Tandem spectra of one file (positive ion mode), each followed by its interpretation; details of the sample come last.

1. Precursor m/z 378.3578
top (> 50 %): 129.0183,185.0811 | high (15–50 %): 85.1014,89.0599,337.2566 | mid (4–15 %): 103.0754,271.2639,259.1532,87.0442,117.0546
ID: Best ion formula, uncertain: C21H48NO4+. A better scan would help confirm this. Elutes at 686 s.

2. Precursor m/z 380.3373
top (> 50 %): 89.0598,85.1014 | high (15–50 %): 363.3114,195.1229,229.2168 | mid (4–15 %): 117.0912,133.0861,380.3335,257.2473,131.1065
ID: Losses from the precursor: NH3 to 363.3114. Peaks explained: 363.3114 C20H43O5+, 195.1229 C8H19O5+, 117.0912 C6H13O2+, 85.1014 C6H13+. Likely 3,6,9,12-Tetraoxatetracosan-1-ol, CCCCCCCCCCCCOCCOCCOCCOCCO or a close isomer (C20H42O5, [M+NH4]+). Class: Organooxygen compounds. Elutes at 686 s.
Chance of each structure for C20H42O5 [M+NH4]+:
- 3,6,9,12-Tetraoxatetracosan-1-ol, CCCCCCCCCCCCOCCOCCOCCOCCO: 0.32
- CCCCCCCCCCOCCOCCOCC(C)OCC(C)O (in silico): 0.07
- not listed: 0.61

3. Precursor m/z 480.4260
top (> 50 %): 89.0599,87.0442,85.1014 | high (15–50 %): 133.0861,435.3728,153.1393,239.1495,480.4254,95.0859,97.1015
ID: Tentatively 2-[2-[2-[2-(2-hexadecoxyethoxy)ethoxy]ethoxy]ethoxy]ethanol, CCCCCCCCCCCCCCCCOCCOCCOCCOCCOCCO or a related isomer (C26H54O6, [M+NH4]+). Class: Organooxygen compounds. Elutes at 687 s.
Chance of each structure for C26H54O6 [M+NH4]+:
- 2-[2-[2-[2-(2-hexadecoxyethoxy)ethoxy]ethoxy]ethoxy]ethanol, CCCCCCCCCCCCCCCCOCCOCCOCCOCCOCCO: 0.27
- not listed: 0.73

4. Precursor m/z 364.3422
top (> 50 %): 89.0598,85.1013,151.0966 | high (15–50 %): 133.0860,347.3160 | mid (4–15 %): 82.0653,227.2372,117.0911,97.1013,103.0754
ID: Losses from the precursor: NH3 to 347.3160. Tentatively 2-[2-(2-tetradecoxyethoxy)ethoxy]ethanol, CCCCCCCCCCCCCCOCCOCCOCCO or a related isomer (C20H42O4, [M+NH4]+). Class: Organooxygen compounds. Elutes at 687 s.
Chance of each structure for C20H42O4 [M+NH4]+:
- 2-[2-(2-tetradecoxyethoxy)ethoxy]ethanol, CCCCCCCCCCCCCCOCCOCCOCCO: 0.59
- not listed: 0.41

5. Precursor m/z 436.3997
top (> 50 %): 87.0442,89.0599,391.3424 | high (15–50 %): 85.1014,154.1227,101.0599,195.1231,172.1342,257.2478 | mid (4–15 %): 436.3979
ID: Losses from the precursor: C2H7N to 391.3424. Fragments: 391.3424 C22H47O5+, 87.0442 C4H7O2+. Best ion formula, uncertain: C24H54NO5+. Class: Organooxygen compounds. Elutes at 688 s.

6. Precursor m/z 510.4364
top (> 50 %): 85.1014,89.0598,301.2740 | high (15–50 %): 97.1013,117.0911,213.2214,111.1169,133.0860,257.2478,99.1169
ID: Peaks explained: 97.1013 C7H13+, 85.1014 C6H13+. Tentatively CCCCCCCCCCCCCCCOCCOCCOCCOCCOCCOCCO or a related isomer (C27H56O7, [M+NH4]+). Class: Organooxygen compounds. Elutes at 688 s.

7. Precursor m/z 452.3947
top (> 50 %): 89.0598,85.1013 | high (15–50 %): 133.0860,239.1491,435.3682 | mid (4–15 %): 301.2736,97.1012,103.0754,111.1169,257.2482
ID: Losses from the precursor: NH3 to 435.3682. Tentatively CCCCCCCCCCCCCCOCCOCCOCCOCCOCCO or a related isomer (C24H50O6, [M+NH4]+). Class: Organooxygen compounds. Elutes at 689 s.
Chance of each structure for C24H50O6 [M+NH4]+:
- CCCCCCCCCCCCCCOCCOCCOCCOCCOCCO: 0.66
- not listed: 0.34

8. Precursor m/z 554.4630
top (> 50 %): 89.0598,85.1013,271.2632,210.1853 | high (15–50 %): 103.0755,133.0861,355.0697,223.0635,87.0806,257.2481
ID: The ion is C29H64NO8+. Class: Organooxygen compounds. A better scan would help confirm this. Elutes at 691 s.

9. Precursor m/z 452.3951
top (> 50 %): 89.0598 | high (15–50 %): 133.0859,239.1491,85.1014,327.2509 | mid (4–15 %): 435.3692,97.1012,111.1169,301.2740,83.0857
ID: Losses from the precursor: NH3 to 435.3692. Main product ions: 435.3692 C24H51O6+, 239.1491 C10H23O6+, 111.1169 C8H15+, 97.1012 C7H13+, 85.1014 C6H13+, 83.0857 C6H11+. Tentatively CCCCCCCCCCCCCCOCCOCCOCCOCCOCCO or a related isomer (C24H50O6, [M+NH4]+). Class: Organooxygen compounds. Elutes at 695 s.
Chance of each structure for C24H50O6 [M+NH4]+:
- CCCCCCCCCCCCCCOCCOCCOCCOCCOCCO: 0.65
- not listed: 0.35

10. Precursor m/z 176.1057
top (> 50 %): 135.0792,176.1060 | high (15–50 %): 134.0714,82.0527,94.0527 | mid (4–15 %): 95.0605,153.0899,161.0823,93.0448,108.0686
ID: Low-mass fragments fit 161.0823 C8H9N4+, 134.0714 C7H8N3+. Formula: undetermined. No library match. Elutes at 697 s.

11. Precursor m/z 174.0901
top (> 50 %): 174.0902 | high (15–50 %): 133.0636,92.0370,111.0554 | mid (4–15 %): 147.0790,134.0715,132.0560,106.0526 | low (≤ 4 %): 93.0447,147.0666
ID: Losses from the precursor: HCN to 147.0790. Low-mass fragments fit 147.0666 C7H7N4+, 134.0715 C7H8N3+, 132.0560 C7H6N3+. Formula: undetermined. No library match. Elutes at 698 s.

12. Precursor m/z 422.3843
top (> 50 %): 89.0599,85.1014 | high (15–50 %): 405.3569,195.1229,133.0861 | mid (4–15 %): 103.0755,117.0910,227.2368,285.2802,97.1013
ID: Losses from the precursor: NH3 to 405.3569. Peaks explained: 405.3569 C23H49O5+, 227.2368 C15H31O+, 195.1229 C8H19O5+, 117.0910 C6H13O2+, 103.0755 C5H11O2+, 85.1014 C6H13+. Tentatively 2-[2-[2-(2-pentadecoxyethoxy)ethoxy]ethoxy]ethanol, CCCCCCCCCCCCCCCOCCOCCOCCOCCO or a related isomer (C23H48O5, [M+NH4]+). Class: Organooxygen compounds. Elutes at 701 s.
Chance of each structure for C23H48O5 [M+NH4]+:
- 2-[2-[2-(2-pentadecoxyethoxy)ethoxy]ethoxy]ethanol, CCCCCCCCCCCCCCCOCCOCCOCCOCCO: 0.38
- 1-[2-[2-[2-(2-ethoxyethoxy)ethoxy]ethoxy]ethoxy]tridecane, CCCCCCCCCCCCCOCCOCCOCCOCCOCC: 0.04
- CC(C)CCCC(C)CCCC(C)CCOCCOCCOCCOCCO: 0.03
- not listed: 0.55

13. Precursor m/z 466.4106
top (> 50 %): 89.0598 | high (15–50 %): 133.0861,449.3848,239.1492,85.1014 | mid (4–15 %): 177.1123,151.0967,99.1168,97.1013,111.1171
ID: Losses from the precursor: NH3 to 449.3848. Fragment formulas: 449.3848 C25H53O6+, 239.1492 C10H23O6+, 85.1014 C6H13+. Tentatively CCCCCCCCCCCCCCCOCCOCCOCCOCCOCCO or a related isomer (C25H52O6, [M+NH4]+). Class: Organooxygen compounds. Elutes at 702 s.
Chance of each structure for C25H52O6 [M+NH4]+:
- CCCCCCCCCCCCCCCOCCOCCOCCOCCOCCO: 0.53
- not listed: 0.47

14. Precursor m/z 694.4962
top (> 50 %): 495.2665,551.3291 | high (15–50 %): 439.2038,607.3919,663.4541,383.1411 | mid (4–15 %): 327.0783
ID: Losses from the precursor: CH5N to 663.4541. Formula candidates: C43H69NO4P+ 0.20. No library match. Elutes at 703 s.

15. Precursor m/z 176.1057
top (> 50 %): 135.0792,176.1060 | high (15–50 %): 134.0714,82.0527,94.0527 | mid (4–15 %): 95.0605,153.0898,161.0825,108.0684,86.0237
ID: Low-mass fragments fit 161.0825 C8H9N4+, 134.0714 C7H8N3+. Formula: undetermined. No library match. Elutes at 704 s.

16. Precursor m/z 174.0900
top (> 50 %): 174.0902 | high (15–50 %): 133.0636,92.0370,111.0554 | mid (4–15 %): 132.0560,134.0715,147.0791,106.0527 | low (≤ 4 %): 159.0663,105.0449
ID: Losses from the precursor: HCN to 147.0791. Low-mass fragments fit 159.0663 C8H7N4+, 134.0715 C7H8N3+, 132.0560 C7H6N3+. Formula: undetermined. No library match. Elutes at 706 s.

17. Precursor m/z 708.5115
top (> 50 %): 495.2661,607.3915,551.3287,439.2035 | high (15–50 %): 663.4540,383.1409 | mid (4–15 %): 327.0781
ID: Likely siloxane background ion. A better scan would help confirm this. Elutes at 708 s.

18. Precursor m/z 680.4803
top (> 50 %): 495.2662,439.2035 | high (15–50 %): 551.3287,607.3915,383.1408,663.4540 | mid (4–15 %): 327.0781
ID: Losses from the precursor: NH3 to 663.4540. Fragments: 495.2662 C30H40O4P+, 439.2035 C26H32O4P+. [M+NH4]+ of C42H63O4P, probably Tris(2,4-di-tert-butylphenyl)phosphate, CC(C)(C)c1ccc(OP(=O)(Oc2ccc(C(C)(C)C)cc2C(C)(C)C)Oc2ccc(C(C)(C)C)cc2C(C)(C)C)c(C(C)(C)C)c1. Class: Organic phosphoric acids and derivatives. Elutes at 708 s.
Chance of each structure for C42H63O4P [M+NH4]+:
- Tris(2,4-di-tert-butylphenyl)phosphate, CC(C)(C)c1ccc(OP(=O)(Oc2ccc(C(C)(C)C)cc2C(C)(C)C)Oc2ccc(C(C)(C)C)cc2C(C)(C)C)c(C(C)(C)C)c1: 0.84
- not listed: 0.16

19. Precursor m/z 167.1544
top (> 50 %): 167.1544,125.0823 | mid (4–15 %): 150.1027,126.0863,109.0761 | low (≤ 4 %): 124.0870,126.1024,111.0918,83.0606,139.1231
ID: Best ion formula, uncertain: C10H19N2+. This spectrum alone may not be enough to confirm it. Elutes at 711 s.

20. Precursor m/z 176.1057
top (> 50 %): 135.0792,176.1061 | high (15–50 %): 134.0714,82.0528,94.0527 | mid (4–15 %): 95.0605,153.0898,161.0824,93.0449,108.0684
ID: Low-mass fragments fit 161.0824 C8H9N4+, 134.0714 C7H8N3+. Formula: undetermined. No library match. Elutes at 712 s.

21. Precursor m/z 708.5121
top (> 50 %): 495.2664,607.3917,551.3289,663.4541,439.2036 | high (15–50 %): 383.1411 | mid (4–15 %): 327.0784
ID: Losses from the precursor: C2H7N to 663.4541. Formula candidates: C44H71NO4P+ 0.14. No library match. Elutes at 714 s.

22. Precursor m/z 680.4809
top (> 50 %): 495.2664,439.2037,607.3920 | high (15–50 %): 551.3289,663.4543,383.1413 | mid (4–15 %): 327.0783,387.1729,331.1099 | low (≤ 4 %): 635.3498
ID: Losses from the precursor: NH3 to 663.4543. Assigned ions: 663.4543 C42H64O4P+, 607.3920 C38H56O4P+, 551.3289 C34H48O4P+, 495.2664 C30H40O4P+, 439.2037 C26H32O4P+, 383.1413 C22H24O4P+. [M+NH4]+ of C42H63O4P, probably Tris(2,4-di-tert-butylphenyl)phosphate, CC(C)(C)c1ccc(OP(=O)(Oc2ccc(C(C)(C)C)cc2C(C)(C)C)Oc2ccc(C(C)(C)C)cc2C(C)(C)C)c(C(C)(C)C)c1. Class: Organic phosphoric acids and derivatives. Elutes at 715 s.
Chance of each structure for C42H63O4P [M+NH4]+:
- Tris(2,4-di-tert-butylphenyl)phosphate, CC(C)(C)c1ccc(OP(=O)(Oc2ccc(C(C)(C)C)cc2C(C)(C)C)Oc2ccc(C(C)(C)C)cc2C(C)(C)C)c(C(C)(C)C)c1: 0.84
- not listed: 0.16

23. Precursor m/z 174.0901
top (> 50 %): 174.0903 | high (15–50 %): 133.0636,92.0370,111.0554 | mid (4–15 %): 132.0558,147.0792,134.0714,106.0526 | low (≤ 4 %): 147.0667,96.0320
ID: Losses from the precursor: HCN to 147.0792. Low-mass fragments fit 147.0667 C7H7N4+, 134.0714 C7H8N3+, 132.0558 C7H6N3+. Formula: undetermined. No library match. Elutes at 716 s.

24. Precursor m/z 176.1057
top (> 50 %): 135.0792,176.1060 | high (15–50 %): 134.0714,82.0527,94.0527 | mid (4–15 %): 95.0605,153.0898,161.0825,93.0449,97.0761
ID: Low-mass fragments fit 161.0825 C8H9N4+, 134.0714 C7H8N3+. Formula: undetermined. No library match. Elutes at 718 s.

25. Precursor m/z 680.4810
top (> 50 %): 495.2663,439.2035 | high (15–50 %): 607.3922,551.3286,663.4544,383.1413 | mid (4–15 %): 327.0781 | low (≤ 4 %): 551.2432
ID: Losses from the precursor: NH3 to 663.4544. Fragment formulas: 607.3922 C38H56O4P+, 495.2663 C30H40O4P+, 439.2035 C26H32O4P+. [M+NH4]+ of C42H63O4P, probably Tris(2,4-di-tert-butylphenyl)phosphate, CC(C)(C)c1ccc(OP(=O)(Oc2ccc(C(C)(C)C)cc2C(C)(C)C)Oc2ccc(C(C)(C)C)cc2C(C)(C)C)c(C(C)(C)C)c1. Class: Organic phosphoric acids and derivatives. Elutes at 723 s.
Chance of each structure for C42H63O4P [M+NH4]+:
- Tris(2,4-di-tert-butylphenyl)phosphate, CC(C)(C)c1ccc(OP(=O)(Oc2ccc(C(C)(C)C)cc2C(C)(C)C)Oc2ccc(C(C)(C)C)cc2C(C)(C)C)c(C(C)(C)C)c1: 0.84
- not listed: 0.16

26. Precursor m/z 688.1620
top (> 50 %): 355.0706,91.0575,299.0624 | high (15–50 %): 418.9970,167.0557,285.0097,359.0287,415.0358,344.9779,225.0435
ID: Likely siloxane background ion. Elutes at 723 s.

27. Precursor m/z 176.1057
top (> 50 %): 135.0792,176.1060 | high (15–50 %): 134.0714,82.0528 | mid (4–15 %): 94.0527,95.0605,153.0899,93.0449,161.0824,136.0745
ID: Low-mass fragments fit 161.0824 C8H9N4+, 134.0714 C7H8N3+. Formula: undetermined. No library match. Elutes at 726 s.

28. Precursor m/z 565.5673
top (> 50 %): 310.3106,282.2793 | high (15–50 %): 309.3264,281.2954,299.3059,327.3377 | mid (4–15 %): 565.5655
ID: Peaks explained: 310.3106 C20H40NO+, 309.3264 C20H41N2+, 282.2793 C18H36NO+, 281.2954 C18H37N2+. Likely N-[2-(hexadecanoylamino)ethyl]octadecanamide, CCCCCCCCCCCCCCCCCC(=O)NCCNC(=O)CCCCCCCCCCCCCCC or a close isomer (C36H72N2O2, [M+H]+). Class: Fatty Acyls. Elutes at 730 s.
Chance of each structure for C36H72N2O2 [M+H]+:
- N-[2-(hexadecanoylamino)ethyl]octadecanamide, CCCCCCCCCCCCCCCCCC(=O)NCCNC(=O)CCCCCCCCCCCCCCC: 0.73
- not listed: 0.27

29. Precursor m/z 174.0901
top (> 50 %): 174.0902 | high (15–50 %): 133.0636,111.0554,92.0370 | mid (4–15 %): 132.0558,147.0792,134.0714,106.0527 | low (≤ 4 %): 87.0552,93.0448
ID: Losses from the precursor: HCN to 147.0792. Low-mass fragments fit 134.0714 C7H8N3+, 132.0558 C7H6N3+. Formula: undetermined. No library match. Elutes at 730 s.

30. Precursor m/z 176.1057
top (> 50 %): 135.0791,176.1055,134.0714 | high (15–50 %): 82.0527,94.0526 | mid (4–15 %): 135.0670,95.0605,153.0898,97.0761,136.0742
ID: Low-mass fragments fit 135.0670 C6H7N4+, 134.0714 C7H8N3+. Formula: undetermined. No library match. Elutes at 732 s.

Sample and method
Source given for the study: environmental samples
Mass spectrometer: Q Exactive
Study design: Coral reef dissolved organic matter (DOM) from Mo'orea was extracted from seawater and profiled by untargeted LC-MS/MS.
Material: seawater DOM (PPL extract)
Setting: coral reef, Mo'orea
Method: Q Exactive LC-MS/MS, PPL extract
Data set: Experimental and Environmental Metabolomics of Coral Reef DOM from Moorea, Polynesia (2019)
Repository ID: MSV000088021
